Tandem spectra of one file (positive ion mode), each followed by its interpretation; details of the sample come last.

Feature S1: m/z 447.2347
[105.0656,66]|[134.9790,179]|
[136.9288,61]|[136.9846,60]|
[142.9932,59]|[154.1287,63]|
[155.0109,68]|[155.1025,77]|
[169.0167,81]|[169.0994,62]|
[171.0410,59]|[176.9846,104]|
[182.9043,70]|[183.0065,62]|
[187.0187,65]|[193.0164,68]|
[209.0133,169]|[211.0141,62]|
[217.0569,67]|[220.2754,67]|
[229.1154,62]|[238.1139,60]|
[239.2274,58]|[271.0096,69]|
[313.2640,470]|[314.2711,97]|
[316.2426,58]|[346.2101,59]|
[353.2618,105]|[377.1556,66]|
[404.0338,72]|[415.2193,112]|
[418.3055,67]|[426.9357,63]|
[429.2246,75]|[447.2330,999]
Precursor loses H2O to 429.2246. Observed at 6.6 min.

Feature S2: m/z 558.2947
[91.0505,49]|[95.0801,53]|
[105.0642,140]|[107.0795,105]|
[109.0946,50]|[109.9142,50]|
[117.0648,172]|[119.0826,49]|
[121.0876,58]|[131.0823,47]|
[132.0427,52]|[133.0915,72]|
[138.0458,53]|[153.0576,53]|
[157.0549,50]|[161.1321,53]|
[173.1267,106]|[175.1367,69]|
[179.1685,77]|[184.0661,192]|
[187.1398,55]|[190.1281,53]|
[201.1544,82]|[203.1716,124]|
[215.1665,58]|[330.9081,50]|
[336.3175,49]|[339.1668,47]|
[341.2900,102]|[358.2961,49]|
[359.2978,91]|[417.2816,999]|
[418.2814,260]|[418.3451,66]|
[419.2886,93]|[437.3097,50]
By mass alone: 161.1321 C12H17+, 117.0648 C4H9N2O2+. Observed at 6.7 min.

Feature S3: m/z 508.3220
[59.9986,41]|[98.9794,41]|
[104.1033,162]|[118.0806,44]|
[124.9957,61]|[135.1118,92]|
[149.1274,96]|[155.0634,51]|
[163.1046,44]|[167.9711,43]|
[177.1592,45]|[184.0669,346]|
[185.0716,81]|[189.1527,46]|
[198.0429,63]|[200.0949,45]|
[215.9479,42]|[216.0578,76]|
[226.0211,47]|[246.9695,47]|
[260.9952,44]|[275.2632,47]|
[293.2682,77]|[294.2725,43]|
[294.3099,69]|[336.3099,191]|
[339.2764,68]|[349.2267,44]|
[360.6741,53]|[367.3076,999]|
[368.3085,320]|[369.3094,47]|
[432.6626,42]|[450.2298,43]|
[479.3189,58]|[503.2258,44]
By mass alone: 149.1274 C6H17N2O2+, 135.1118 C5H15N2O2+. Observed at 7.0 min.

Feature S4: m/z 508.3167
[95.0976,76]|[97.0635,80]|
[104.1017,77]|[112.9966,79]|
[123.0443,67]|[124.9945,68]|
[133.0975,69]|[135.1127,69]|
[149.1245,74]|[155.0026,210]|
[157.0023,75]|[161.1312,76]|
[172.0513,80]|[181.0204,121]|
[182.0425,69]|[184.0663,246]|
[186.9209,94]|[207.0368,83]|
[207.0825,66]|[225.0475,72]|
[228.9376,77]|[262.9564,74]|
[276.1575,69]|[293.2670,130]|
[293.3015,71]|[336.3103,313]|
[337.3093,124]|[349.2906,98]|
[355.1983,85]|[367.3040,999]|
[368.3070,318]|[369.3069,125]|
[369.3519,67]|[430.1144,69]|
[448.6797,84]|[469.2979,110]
By mass alone: 123.0443 C7H7O2+. Observed at 7.1 min.

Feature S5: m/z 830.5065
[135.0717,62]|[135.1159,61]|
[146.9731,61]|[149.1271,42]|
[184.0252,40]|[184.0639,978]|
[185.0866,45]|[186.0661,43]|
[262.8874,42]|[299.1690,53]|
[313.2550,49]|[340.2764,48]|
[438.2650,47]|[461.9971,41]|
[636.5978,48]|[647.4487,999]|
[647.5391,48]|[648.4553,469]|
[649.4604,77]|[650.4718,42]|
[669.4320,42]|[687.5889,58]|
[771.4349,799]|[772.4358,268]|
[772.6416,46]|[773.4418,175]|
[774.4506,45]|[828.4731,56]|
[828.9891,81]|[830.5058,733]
Precursor loses C3H9N to 771.4349. By mass alone: 135.1159 C10H15+. Observed at 7.5 min.

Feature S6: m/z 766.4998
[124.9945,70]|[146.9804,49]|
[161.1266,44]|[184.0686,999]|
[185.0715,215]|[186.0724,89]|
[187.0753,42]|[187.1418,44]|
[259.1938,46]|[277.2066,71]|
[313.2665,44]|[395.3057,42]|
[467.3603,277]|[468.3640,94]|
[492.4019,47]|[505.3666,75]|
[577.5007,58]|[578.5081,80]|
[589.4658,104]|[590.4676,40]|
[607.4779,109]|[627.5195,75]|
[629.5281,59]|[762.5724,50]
Tentative composition C42H73NO9P+. Some main peaks are unassigned, so the spectrum may be mixed. Observed at 7.5 min.

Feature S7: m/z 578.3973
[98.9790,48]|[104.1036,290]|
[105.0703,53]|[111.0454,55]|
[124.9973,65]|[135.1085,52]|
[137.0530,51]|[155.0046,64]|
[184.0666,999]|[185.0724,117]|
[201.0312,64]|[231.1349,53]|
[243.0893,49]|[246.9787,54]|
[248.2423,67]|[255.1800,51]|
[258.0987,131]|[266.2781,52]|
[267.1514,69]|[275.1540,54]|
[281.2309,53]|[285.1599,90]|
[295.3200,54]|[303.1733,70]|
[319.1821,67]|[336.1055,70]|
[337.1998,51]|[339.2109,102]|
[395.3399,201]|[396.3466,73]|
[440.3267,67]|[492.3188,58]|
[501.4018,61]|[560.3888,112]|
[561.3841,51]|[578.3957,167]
Precursor loses H2O to 560.3888. By mass alone: 105.0703 C8H9+. Observed at 7.9 min.

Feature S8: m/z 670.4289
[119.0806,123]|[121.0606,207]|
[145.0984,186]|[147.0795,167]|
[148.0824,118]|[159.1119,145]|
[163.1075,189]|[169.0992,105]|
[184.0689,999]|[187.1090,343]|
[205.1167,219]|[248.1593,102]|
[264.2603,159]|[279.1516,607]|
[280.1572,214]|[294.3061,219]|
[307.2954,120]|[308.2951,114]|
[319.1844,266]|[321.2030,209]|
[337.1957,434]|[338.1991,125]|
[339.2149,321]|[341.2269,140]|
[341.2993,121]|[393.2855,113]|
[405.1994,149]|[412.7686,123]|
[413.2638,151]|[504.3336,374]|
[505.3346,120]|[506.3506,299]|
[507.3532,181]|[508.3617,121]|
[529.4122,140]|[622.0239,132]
Precursor loses C2H8NO4P to 529.4122. By mass alone: 119.0806 C4H11N2O2+. Observed at 9.1 min.

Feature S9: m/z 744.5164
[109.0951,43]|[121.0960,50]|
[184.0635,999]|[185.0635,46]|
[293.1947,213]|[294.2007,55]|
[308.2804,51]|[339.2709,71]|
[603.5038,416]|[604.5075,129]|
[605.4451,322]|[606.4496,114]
Tentative composition C40H75NO9P+. Observed at 9.5 min.
Fragment ions: 293.1947 = C14H29O6+

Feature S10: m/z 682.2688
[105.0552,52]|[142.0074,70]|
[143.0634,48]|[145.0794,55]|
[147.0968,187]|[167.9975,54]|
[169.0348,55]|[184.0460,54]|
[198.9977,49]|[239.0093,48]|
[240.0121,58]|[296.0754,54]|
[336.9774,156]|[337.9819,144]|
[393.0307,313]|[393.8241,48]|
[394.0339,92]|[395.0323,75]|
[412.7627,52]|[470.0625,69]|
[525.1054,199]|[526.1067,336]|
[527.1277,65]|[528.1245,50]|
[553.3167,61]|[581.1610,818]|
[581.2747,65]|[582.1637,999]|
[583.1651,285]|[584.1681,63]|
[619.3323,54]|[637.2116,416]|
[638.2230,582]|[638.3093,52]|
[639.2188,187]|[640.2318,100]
Precursor loses C2H7N to 637.2116. By mass alone: 105.0552 C4H9O3+. Observed at 9.7 min.

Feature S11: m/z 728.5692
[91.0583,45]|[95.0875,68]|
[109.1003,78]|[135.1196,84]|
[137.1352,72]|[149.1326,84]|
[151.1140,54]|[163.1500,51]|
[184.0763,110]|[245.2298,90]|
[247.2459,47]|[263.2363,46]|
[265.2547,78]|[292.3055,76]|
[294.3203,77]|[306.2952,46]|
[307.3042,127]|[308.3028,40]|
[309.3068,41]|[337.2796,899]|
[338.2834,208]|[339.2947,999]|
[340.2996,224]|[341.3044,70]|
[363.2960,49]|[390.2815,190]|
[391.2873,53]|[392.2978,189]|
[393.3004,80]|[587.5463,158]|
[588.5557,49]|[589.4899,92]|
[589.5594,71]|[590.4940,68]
By mass alone: 149.1326 C11H17+, 109.1003 C8H13+. Observed at 10.3 min.

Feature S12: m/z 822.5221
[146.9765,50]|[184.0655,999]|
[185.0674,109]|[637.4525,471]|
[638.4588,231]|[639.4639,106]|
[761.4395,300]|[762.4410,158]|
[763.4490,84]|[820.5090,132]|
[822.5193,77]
Tentative composition C43H78NNaO10P+. Observed at 10.4 min.

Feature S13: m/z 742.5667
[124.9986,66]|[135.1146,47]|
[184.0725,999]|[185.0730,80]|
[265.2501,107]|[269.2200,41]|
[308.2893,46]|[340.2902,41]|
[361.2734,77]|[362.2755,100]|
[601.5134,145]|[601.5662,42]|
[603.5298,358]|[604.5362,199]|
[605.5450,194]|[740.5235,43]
Likely the lipid PC O-34:3 (C42H80NO7P, [M+H]+). This scan alone may not settle the call. Observed at 12.8 min.
Fragment ions: 124.9986 = C2H6O4P+; 361.2734 = C23H37O3+; 601.5134 = C39H69O4+; 601.5662 = C37H78O3P+; 603.5298 = C39H71O4+; 605.5450 = C39H73O4+

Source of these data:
Organism: Homo sapiens
Instrument: maXis
Preparation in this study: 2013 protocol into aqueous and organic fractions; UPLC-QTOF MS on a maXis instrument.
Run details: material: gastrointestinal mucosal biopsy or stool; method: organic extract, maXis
Study: Human dataset
Accession: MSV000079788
